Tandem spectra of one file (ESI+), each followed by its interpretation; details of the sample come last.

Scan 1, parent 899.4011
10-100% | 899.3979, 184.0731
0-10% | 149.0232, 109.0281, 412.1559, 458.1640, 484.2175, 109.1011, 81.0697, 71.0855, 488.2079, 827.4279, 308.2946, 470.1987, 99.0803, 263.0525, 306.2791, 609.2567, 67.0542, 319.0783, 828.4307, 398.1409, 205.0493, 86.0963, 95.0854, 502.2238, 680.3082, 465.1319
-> Fragments with one fitting formula: 109.1011 C8H13+, 109.0281 C6H5O2+, 99.0803 C6H11O+, 95.0854 C7H11+, 86.0963 C5H12N+, 81.0697 C6H9+, 71.0855 C5H11+, 67.0542 C5H7+. Observed at 517 s.

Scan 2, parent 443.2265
10-100% | 109.0283 [C6H5O2+], 127.0387 [C6H7O3+], 99.0803 [C6H11O+], 71.0855 [C5H11+], 169.0492 [C8H9O4+], 202.1668, 426.0962, 69.0698 [C5H9+]
0-10% | 201.1635 [C15H21+], 81.0334 [C5H5O+], 401.2507, 97.0283 [C5H5O2+], 139.0388 [C7H7O3+], 196.0967, 250.1068, 81.0698 [C6H9+], 95.0854 [C7H11+], 83.0854 [C6H11+], 383.2403, 107.0853, 110.0316, 165.0906, 109.1011, 197.0999, 145.1009, 105.0698, 149.1326, 121.1010
-> Best ion formula, uncertain: C22H35O9+. Estimated probability 0.83. Observed at 516 s.

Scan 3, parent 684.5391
10-100% | 337.2730 [C21H37O3+], 229.1430 [C12H21O4+], 491.3721, 81.0698 [C6H9+], 109.1010 [C8H13+], 67.0543 [C5H7+], 95.0854 [C7H11+], 531.4036, 269.1743 [C15H25O4+], 69.0698 [C5H9+], 277.2157 [C18H29O2+], 227.1274 [C12H19O4+], 93.0698 [C7H9+], 83.0854 [C6H11+], 173.1171 [C9H17O3+], 351.2520 [C21H35O4+], 149.1322 [C11H17+], 107.0853 [C8H11+], 121.1009 [C9H13+], 97.1011 [C7H13+], 133.1010 [C10H13+], 123.1166 [C9H15+], 119.0854 [C9H11+], 135.1167 [C10H15+], 338.2759
0-10% | 613.4814 [C39H65O5+ (loss of H9NO3)], 147.1166 [C11H15+], 55.0545 [C4H7+]
-> Best ion formula, uncertain: C39H74NO8+. This scan alone may not settle the call. Estimated probability 0.76. Observed at 517 s.

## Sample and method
Sample origin: Alternaria
Acquired on: Q Exactive
Material: fungal culture extract
Extract: ethyl acetate
Method: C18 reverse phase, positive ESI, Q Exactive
Time: 3 weeks
Dataset: Chemical and Genetic Fungal Diversity
Keywords: LCMS, ALTERNARIA
Repository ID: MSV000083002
